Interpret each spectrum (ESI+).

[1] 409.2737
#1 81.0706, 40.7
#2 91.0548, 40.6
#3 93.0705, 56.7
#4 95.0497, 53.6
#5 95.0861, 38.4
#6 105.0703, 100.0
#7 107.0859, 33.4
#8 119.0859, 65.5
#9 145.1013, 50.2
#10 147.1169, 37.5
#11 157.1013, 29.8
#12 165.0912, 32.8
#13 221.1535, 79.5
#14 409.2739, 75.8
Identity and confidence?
Ion C27H37O3+, likely [M+H]+ of C27H36O3; structure open. Collision energy 27.5.
Candidates for C27H36O3 [M+H]+, with the chance of each: Apo-10'-violaxanthal, CC(C=CC=O)=CC=CC=C(C)C=CC=C(C)C=CC12OC1(C)CC(O)CC2(C)C: 23% | CC(C=CC=O)=CC=CC=C(C)C=CC=C(C)C1C=C2C(C)(C)CC(O)CC2(C)O1 (in silico): 5% | CC(=O)CCCC(C)(C)C(=O)C=CC(C)=CC=CC(C)=CC=CC=C(C)C=CC=O: 3% | something else: 69%

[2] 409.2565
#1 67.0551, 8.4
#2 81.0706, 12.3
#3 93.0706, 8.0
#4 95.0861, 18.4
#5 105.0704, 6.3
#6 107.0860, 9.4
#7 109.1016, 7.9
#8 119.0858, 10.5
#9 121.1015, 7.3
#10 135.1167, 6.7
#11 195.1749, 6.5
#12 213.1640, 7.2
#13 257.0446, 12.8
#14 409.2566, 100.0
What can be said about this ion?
Small ions: 119.0858 C9H11+, 107.0860 C8H11+, 95.0861 C7H11+. No confident formula. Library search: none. Collision energy 27.5.

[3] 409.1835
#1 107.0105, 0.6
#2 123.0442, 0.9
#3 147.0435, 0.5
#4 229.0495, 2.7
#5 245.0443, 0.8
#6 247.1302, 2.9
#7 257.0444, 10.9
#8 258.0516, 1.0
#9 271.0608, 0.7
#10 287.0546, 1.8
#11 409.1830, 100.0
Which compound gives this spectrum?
Mass differences fit C6H10O5 to 247.1302. Small ions: 123.0442 C7H7O2+. No confident formula. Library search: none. Collision energy 27.5.

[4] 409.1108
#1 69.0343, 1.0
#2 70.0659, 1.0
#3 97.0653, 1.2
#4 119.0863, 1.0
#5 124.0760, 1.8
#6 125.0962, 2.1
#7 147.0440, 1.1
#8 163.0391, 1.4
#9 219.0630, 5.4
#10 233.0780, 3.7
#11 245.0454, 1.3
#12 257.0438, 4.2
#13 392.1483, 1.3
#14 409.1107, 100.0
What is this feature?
Mass differences fit C6H8O6 to 233.0780. Small ions: 125.0962 C8H13O+, 124.0760 C7H10NO+, 97.0653 C6H9O+. No confident formula. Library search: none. Collision energy 27.5.

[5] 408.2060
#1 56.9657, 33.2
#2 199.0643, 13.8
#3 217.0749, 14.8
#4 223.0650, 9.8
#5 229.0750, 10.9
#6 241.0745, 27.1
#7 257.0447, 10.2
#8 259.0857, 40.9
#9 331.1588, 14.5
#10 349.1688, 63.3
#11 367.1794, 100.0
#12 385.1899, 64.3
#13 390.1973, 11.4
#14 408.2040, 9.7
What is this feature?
Reads as metal adduct ion. Collision energy 27.5.

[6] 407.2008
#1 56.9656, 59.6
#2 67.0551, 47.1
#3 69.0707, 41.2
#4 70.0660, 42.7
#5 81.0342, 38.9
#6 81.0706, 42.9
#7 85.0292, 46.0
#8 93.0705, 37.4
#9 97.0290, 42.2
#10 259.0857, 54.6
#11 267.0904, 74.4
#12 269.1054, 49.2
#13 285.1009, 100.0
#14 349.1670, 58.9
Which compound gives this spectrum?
Small ions: 97.0290 C5H5O2+, 93.0705 C7H9+, 81.0342 C5H5O+. No confident formula. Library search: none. Collision energy 27.5.

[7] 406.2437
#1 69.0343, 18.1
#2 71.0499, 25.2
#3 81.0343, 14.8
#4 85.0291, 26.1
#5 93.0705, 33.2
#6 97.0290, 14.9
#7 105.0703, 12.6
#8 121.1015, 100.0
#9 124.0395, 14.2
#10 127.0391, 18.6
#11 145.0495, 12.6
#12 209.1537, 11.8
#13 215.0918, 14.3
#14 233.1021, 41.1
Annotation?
Ion C19H36NO8+, likely [M+NH4]+ of C19H32O8; structure open. Collision energy 27.5.
Candidates for C19H32O8 [M+NH4]+, with the chance of each: 5a,6a-Epoxy-7E-megastigmene-3a,9e-diol 3-glucoside, CC(O)C=CC12OC1(C)CC(OC1OC(CO)C(O)C(O)C1O)CC2(C)C: 14% | CC(=O)C=CC1C(C)C(OC2OC(CO)C(O)C(O)C2O)C(O)CC1(C)C: 12% | CC(=O)C=CC1C(C)C(O)C(OC2OC(CO)C(O)C(O)C2O)CC1(C)C: 8% | something else: 66%

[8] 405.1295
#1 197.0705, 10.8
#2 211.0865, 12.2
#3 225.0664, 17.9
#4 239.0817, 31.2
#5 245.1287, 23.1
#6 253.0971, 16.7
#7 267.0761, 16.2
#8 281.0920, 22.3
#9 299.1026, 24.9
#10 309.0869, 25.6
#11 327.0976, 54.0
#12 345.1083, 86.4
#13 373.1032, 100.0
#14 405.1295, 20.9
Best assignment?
Mass differences fit CH4O to 373.1032, C2H4O2 to 345.1083, C6H12O6 to 225.0664. Ion C19H21N2O8+, likely [M+H]+ of C19H20N2O8; structure open. Collision energy 27.5.

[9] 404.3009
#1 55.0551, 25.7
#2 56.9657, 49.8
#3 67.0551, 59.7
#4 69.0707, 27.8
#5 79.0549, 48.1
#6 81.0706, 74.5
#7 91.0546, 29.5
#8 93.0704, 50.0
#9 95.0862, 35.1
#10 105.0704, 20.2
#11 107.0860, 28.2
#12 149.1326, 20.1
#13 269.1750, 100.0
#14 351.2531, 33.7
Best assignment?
Ion C21H42NO6+, likely [M+NH4]+ of C21H38O6; structure open. Collision energy 27.5.

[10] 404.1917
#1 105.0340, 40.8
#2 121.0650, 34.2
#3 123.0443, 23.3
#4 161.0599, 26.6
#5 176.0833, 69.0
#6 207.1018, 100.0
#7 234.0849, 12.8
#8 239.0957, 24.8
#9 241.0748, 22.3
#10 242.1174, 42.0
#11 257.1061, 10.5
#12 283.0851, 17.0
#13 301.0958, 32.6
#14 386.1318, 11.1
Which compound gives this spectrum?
Ion formula probably C18H30NO9+. Collision energy 27.5.

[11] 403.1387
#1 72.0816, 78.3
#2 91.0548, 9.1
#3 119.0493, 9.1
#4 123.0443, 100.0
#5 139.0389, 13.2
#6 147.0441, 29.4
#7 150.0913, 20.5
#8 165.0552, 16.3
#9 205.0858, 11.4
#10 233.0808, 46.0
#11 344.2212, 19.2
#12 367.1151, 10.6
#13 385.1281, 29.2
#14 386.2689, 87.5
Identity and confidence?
Mass differences fit H2O to 385.1281. Ion C21H23O8+, likely [M+H]+ of C21H22O8; structure open. Collision energy 27.5.

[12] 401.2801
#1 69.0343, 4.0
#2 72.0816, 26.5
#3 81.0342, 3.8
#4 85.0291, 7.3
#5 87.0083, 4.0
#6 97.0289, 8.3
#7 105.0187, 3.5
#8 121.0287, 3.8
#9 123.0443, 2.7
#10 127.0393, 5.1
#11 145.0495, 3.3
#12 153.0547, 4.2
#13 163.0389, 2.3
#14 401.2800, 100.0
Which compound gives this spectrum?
Small ions: 127.0393 C6H7O3+, 97.0289 C5H5O2+, 85.0291 C4H5O2+. No confident formula. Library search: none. Collision energy 27.5.

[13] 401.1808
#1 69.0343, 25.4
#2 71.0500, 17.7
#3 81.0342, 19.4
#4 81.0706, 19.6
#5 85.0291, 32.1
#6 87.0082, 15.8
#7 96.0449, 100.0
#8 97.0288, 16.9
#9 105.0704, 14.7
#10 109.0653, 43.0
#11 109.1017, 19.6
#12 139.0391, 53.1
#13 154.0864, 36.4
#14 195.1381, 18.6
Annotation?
Ion formula probably C19H29O9+. Collision energy 27.5.

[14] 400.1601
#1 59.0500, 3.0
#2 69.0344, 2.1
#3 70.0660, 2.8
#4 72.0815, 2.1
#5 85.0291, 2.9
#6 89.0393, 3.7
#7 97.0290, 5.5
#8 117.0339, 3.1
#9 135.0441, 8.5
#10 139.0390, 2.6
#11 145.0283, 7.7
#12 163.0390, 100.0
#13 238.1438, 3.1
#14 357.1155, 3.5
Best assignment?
Ion C18H26NO9+, likely [M+NH4]+ of C18H22O9; structure open. Collision energy 27.5.
Candidates for C18H22O9 [M+NH4]+, with the chance of each: Ethyl chlorogenate, CCOC(=O)C1(O)CC(O)C(O)C(OC(=O)C=Cc2ccc(O)c(O)c2)C1: 16% | CC1(C)OCC(C(CC(O)C(=O)O)OC(=O)C=Cc2ccc(O)c(O)c2)O1: 4% | CCOC(=O)OC1(OC(=O)C=Cc2ccc(O)c(O)c2)CCC(O)(O)CC1: 4% | Ethyl 4-O-caffeoylquinate, CCOC(=O)C1(O)CC(O)C(OC(=O)C=Cc2ccc(O)c(O)c2)C(O)C1: 3% | something else: 73%

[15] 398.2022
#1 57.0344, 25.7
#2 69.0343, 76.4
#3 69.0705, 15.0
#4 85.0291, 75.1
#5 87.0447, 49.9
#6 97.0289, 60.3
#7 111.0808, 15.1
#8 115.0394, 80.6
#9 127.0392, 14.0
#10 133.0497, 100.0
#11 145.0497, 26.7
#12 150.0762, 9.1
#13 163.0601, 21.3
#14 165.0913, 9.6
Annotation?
Tentatively 3-Methyl-3-butenyl apiosyl-(1->6)-glucoside, C=C(C)CCOC1OC(COC2OCC(O)(CO)C2O)C(O)C(O)C1O or a related isomer (C16H28O10, [M+NH4]+). Collision energy 27.5.
Candidates for C16H28O10 [M+NH4]+, with the chance of each: 3-Methyl-3-butenyl apiosyl-(1->6)-glucoside, C=C(C)CCOC1OC(COC2OCC(O)(CO)C2O)C(O)C(O)C1O: 10% | something else: 90%

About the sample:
Organism listed for the study: Coffea arabica
Mass spectrometer: Q Exactive
Data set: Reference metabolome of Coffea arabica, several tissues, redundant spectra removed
